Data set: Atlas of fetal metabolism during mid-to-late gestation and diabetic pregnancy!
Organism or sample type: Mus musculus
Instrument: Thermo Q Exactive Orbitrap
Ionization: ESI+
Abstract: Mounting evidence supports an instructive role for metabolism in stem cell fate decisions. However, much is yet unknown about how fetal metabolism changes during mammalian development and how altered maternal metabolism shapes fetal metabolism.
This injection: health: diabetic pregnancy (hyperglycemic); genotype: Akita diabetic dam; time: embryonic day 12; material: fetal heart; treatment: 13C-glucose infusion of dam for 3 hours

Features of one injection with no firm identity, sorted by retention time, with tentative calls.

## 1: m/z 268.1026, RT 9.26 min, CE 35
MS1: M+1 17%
60.0452 : 30.5 (C2H6NO+) | 85.0294 : 23.5 (C4H5O2+) | 106.0504 : 100.0 (C3H8NO3+) | 127.0399 : 24.9 (C6H7O3+) | 136.0625 : 54.6 (C5H6N5+) | 199.0771 : 22.9 | 215.7762 : 21.0
-> Ion C10H14N5O4+, likely [M+H]+ of C10H13N5O4; structure open. Estimated probability 0.71.
Possible structures for C10H13N5O4 [M+H]+ (probability): Adenosine, Nc1ncnc2c1ncn2C1OC(CO)C(O)C1O: 0.13; 2-(hydroxymethyl)-5-(2-imino-1H-purin-9-yl)oxolane-3,4-diol, N=c1nc2c(c[nH]1)ncn2C1OC(CO)C(O)C1O: 0.05; none of these: 0.82

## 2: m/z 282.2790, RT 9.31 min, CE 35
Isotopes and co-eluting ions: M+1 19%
57.0709 : 26.2 (C4H9+) | 69.0707 : 78.7 (C5H9+) | 71.0863 : 29.0 (C5H11+) | 81.0707 : 35.6 (C6H9+) | 83.0862 : 100.0 (C6H11+) | 95.0866 : 51.2 (C7H11+) | 97.0656 : 32.5 (C6H9O+) | 97.1019 : 95.8 (C7H13+) | 100.0765 : 37.4 (C5H10NO+) | 102.0554 : 65.7 |
107.0865 : 23.7 (C8H11+) | 109.1021 : 31.9 (C8H13+) | 111.0814 : 28.2 (C7H11O+) | 111.1179 : 51.1 (C8H15+) | 113.0427 : 31.2 | 114.0921 : 28.0 (C6H12NO+) | 121.1021 : 56.2 (C9H13+) | 135.1178 : 49.3 (C10H15+) | 139.1121 : 18.8 (C9H15O+) | 142.9490 : 22.1 |
149.1331 : 40.3 (C11H17+) | 163.1482 : 23.0
-> Ion C18H36NO+, likely [M+H]+ of C18H35NO; structure open. Estimated probability 0.73.

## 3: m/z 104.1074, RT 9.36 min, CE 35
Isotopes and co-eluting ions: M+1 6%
58.0659 : 0.8 (C3H8N+) | 60.0816 : 9.0 (C3H10N+) | 104.1075 : 100.0 (precursor)
-> Best ion formula, uncertain: C5H14NO+. Estimated probability 0.70.

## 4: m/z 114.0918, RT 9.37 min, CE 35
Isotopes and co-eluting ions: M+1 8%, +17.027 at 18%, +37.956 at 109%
50.7355 : 8.4 | 68.5658 : 12.3 | 70.0660 : 100.0 (C4H8N+) | 82.2075 : 10.4 | 87.4056 : 11.2 | 88.0765 : 49.1 (C4H10NO+) | 110.6843 : 12.4
-> Ion C6H12NO+, likely [M+H]+ of C6H11NO; structure open. Estimated probability 0.86.
Possible structures for C6H13NO2 [M+H-H2O]+ (probability): 4-(2-Hydroxyethyl)morpholine, OCCN1CCOCC1: 0.16; none of these: 0.84

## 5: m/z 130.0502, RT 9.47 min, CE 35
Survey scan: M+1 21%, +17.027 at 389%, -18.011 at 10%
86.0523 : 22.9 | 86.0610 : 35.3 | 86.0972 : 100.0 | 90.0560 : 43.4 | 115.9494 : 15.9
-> Mass differences fit CO2 to 86.0610. Fragments with one fitting formula: 90.0560 C3H8NO2+, 86.0610 C4H8NO+.

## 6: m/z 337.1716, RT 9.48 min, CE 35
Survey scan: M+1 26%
60.0564 : 13.1 | 70.0659 : 47.0 (C4H8N+) | 72.0817 : 6.4 (C4H10N+) | 84.0817 : 2.9 | 112.0875 : 21.3 (C5H10N3+) | 114.0919 : 49.7 (C6H12NO+) | 114.1032 : 48.4 (C5H12N3+) | 131.1299 : 5.5 (C5H15N4+) | 144.1024 : 3.0 | 156.1138 : 13.7 (C7H14N3O+) |
163.8101 : 2.1 | 173.1401 : 100.0 (C7H17N4O+) | 175.1193 : 3.7 | 185.8466 : 2.2 | 198.1129 : 7.0 (C10H16NO3+) | 216.1236 : 10.2 (C10H18NO4+) | 217.1299 : 11.8 (C8H17N4O3+) | 238.9183 : 7.7 | 239.1389 : 2.9 | 256.9280 : 22.3 |
257.1620 : 7.0 (C11H21N4O3+) | 337.1720 : 4.9 (precursor)
-> Best ion formula, uncertain: C12H25N4O7+. Estimated probability 0.64.

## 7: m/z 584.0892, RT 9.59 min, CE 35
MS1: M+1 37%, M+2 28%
97.0290 : 100.0 (C5H5O2+) | 113.0350 : 2.2 | 176.9951 : 3.0 | 227.0666 : 3.5
-> Tentatively Uridine diphosphate glucose, O=c1nc(O)ccn1C1OC(COP(=O)(O)OP(=O)(O)OC2OC(CO)C(O)C(O)C2O)C(O)C1O or a related isomer (C15H24N2O17P2, [M+NH4]+). Estimated probability 0.58.
Possible structures for C15H24N2O17P2 [M+NH4]+ (probability): Uridine diphosphate glucose, O=c1nc(O)ccn1C1OC(COP(=O)(O)OP(=O)(O)OC2OC(CO)C(O)C(O)C2O)C(O)C1O: 0.58; none of these: 0.42

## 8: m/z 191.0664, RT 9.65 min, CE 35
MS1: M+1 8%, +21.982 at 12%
74.0244 : 9.4 (C2H4NO2+) | 85.8692 : 4.0 | 88.0401 : 25.8 (C3H6NO2+) | 99.0637 : 4.2 | 116.0346 : 23.7 (C4H6NO3+) | 117.0742 : 7.8 | 127.0504 : 7.0 (C5H7N2O2+) | 134.0450 : 100.0 (C4H8NO4+)
-> [M+H]+ of C6H10N2O5; probably Glycyl-dl-aspartic acid, NCC(=O)NC(CC(=O)O)C(=O)O or a near isomer. Estimated probability 0.72.
Possible structures for C6H10N2O5 [M+H]+ (probability): Glycyl-dl-aspartic acid, NCC(=O)NC(CC(=O)O)C(=O)O: 0.72; none of these: 0.28

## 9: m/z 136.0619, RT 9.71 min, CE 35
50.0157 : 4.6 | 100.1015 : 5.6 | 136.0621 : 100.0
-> Best ion formula, uncertain: C5H6N5+. A better scan would help confirm this. The spectrum may be mixed.

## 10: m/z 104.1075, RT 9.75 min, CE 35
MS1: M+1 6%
57.0343 : 0.6 (C3H5O+) | 58.0659 : 1.0 (C3H8N+ dimethyliminium) | 60.0817 : 8.3 (C3H10N+ protonated trimethylamine) | 86.0607 : 3.6 | 104.1076 : 100.0 (precursor)
-> Likely Choline, C[N+](C)(C)CCO (C5H14NO, [M]+). Estimated probability 0.89.
Possible structures for C5H14NO [M]+ (probability): Choline, C[N+](C)(C)CCO: 0.89; none of these: 0.11

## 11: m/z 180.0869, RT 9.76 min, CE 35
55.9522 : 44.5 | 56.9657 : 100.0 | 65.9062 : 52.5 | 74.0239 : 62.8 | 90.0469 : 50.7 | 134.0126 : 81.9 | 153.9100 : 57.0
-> Best ion formula, uncertain: C6H14NO5+. A better scan would help confirm this. Much of the strong signal is not assigned to this ion. The spectrum may be mixed.

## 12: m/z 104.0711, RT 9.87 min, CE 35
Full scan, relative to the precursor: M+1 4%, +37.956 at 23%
57.0343 : 14.5 (C3H5O+) | 58.0659 : 14.7 (C3H8N+) | 59.0736 : 6.0 | 60.0816 : 100.0 (C3H10N+) | 86.0607 : 79.7 (C4H8NO+) | 104.0713 : 89.0 (precursor)
-> Likely 3-aminoisobutanoic acid, CC(CN)C(=O)O (C4H9NO2, [M+H]+). Estimated probability 0.73.
Possible structures for C4H9NO2 [M+H]+ (probability): 3-aminoisobutanoic acid, CC(CN)C(=O)O: 0.73; none of these: 0.27

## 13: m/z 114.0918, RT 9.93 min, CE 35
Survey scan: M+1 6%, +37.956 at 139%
59.7951 : 11.6 | 70.0659 : 100.0 (C4H8N+) | 76.8753 : 10.5 | 88.0762 : 18.1 (C4H10NO+) | 91.2878 : 14.5
-> Ion formula C6H12NO+; adduct and structure open. Estimated probability 0.92.
Possible structures for C6H11NO [M+H]+ (probability): 2,4,5-trimethyl-2,5-dihydro-1,3-oxazole, CC1=NC(C)OC1C: 0.26; none of these: 0.74

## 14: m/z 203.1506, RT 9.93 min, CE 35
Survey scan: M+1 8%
70.0659 : 31.7 (C4H8N+) | 71.0611 : 10.2 (C3H7N2+) | 72.0814 : 4.0 (C4H10N+) | 88.0875 : 30.5 (C3H10N3+) | 112.0872 : 1.9 | 115.0870 : 7.3 (C5H11N2O+) | 116.0710 : 58.9 (C5H10NO2+) | 133.0973 : 5.7 (C5H13N2O2+) | 158.0927 : 10.1 (C6H12N3O2+) | 158.1290 : 38.0 (C7H16N3O+) |
172.1082 : 9.8 (C7H14N3O2+) | 179.9913 : 1.3 | 198.0012 : 2.2 | 203.1505 : 100.0 (precursor)
-> Tentatively Symmetric dimethylarginine, CN=C(NC)NCCCC(N)C(=O)O (C8H18N4O2, [M+H]+). Estimated probability 0.53.
Possible structures for C8H18N4O2 [M+H]+ (probability): Symmetric dimethylarginine, CN=C(NC)NCCCC(N)C(=O)O: 0.53; N,N-dimethylarginine, [H]N=C(NCCCC(N)C(=O)O)N(C)C: 0.12; none of these: 0.35

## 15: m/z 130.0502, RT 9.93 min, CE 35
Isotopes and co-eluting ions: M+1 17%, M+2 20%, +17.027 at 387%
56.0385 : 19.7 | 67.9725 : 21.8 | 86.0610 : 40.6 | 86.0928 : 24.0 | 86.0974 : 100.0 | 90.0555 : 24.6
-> Ion formula C5H8NO3+; adduct and structure open. A better scan would help confirm this. Much of the strong signal is not assigned to this ion.

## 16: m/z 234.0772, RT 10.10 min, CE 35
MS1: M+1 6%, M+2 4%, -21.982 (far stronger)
88.0678 : 2.8 | 112.0739 : 15.6 (C4H11NNaO+) | 144.9932 : 100.0 (C3H6NaO3S+) | 155.0703 : 7.3 | 173.0813 : 12.5 | 217.1068 : 9.4 | 234.0760 : 35.0 (precursor)
-> Tentatively C[N+](C)(CCO)CCCS(=O)(=O)[O-] (C7H17NO4S, [M+Na]+). Estimated probability 0.59.
Possible structures for C7H17NO4S [M+Na]+ (probability): C[N+](C)(CCO)CCCS(=O)(=O)[O-]: 0.59; none of these: 0.41

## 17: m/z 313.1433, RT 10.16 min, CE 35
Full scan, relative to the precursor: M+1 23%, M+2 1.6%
91.0549 : 100.0 (C7H7+) | 149.0236 : 47.0 (C8H5O3+) | 156.0273 : 4.0 | 176.1084 : 2.4 | 193.1344 : 4.2 | 198.0381 : 2.3 | 221.1292 : 2.9 | 239.1403 : 2.7
-> [M+H]+ of C19H20O4; probably Benzyl butyl phthalate, CCCCOC(=O)c1ccccc1C(=O)OCc1ccccc1 or a near isomer. Estimated probability 0.86.
Possible structures for C19H20O4 [M+H]+ (probability): Benzyl butyl phthalate, CCCCOC(=O)c1ccccc1C(=O)OCc1ccccc1: 0.86; none of these: 0.14

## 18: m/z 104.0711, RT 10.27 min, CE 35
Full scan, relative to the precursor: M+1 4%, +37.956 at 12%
57.0343 : 16.6 (C3H5O+) | 58.0659 : 8.2 (C3H8N+) | 60.0816 : 12.7 (C3H10N+) | 75.0446 : 5.3 (C3H7O2+) | 86.0607 : 100.0 (C4H8NO+) | 104.0712 : 94.7 (precursor)
-> Tentatively 3-aminoisobutanoic acid, CC(CN)C(=O)O (C4H9NO2, [M+H]+). Estimated probability 0.62.
Possible structures for C4H9NO2 [M+H]+ (probability): 3-aminoisobutanoic acid, CC(CN)C(=O)O: 0.62; none of these: 0.38

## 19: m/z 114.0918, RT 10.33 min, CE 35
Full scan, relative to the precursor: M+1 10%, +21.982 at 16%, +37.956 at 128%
58.9785 : 11.4 | 62.9418 : 11.2 | 70.0659 : 100.0 (C4H8N+) | 88.0766 : 43.0 (C4H10NO+) | 99.0450 : 16.9
-> Ion formula C6H12NO+; adduct and structure open. Estimated probability 0.97.
Possible structures for C6H13NO2 [M+H-H2O]+ (probability): 4-(2-Hydroxyethyl)morpholine, OCCN1CCOCC1: 0.26; none of these: 0.74

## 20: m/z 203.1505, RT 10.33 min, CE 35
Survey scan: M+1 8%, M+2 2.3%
57.0659 : 2.5 | 70.0659 : 31.7 (C4H8N+) | 71.0614 : 6.5 (C3H7N2+) | 88.0877 : 32.4 (C3H10N3+) | 107.8729 : 3.1 | 115.0873 : 5.7 (C5H11N2O+) | 116.0710 : 54.3 (C5H10NO2+) | 133.0976 : 4.2 (C5H13N2O2+) | 158.0938 : 12.2 (C6H12N3O2+) | 158.1291 : 39.9 (C7H16N3O+) |
172.1095 : 6.1 (C7H14N3O2+) | 174.9860 : 9.5 | 179.9921 : 6.4 | 198.0027 : 14.9 | 203.1508 : 100.0 (precursor)
-> Tentatively Symmetric dimethylarginine, CN=C(NC)NCCCC(N)C(=O)O (C8H18N4O2, [M+H]+). Estimated probability 0.52.
Possible structures for C8H18N4O2 [M+H]+ (probability): Symmetric dimethylarginine, CN=C(NC)NCCCC(N)C(=O)O: 0.52; N,N-dimethylarginine, [H]N=C(NCCCC(N)C(=O)O)N(C)C: 0.12; none of these: 0.36

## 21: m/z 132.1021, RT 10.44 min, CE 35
54.0806 : 24.2 | 86.0607 : 58.1 (C4H8NO+) | 86.0972 : 100.0 (C5H12N+)
-> Ion C6H14NO2+, likely [M+H]+ of C6H13NO2; structure open. Estimated probability 0.84. The spectrum may be mixed.
Possible structures for C6H13NO2 [M+H]+ (probability): Isoleucine, CCC(C)C(N)C(=O)O: 0.27; Leucine, CC(C)CC(N)C(=O)O: 0.04; none of these: 0.69

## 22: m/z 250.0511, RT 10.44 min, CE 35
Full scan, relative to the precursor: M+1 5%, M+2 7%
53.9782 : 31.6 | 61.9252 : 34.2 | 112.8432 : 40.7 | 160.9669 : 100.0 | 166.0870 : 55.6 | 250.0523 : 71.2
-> Ion formula C7H17KNO4S+; adduct and structure open. Another ion of the same compound would help confirm this.
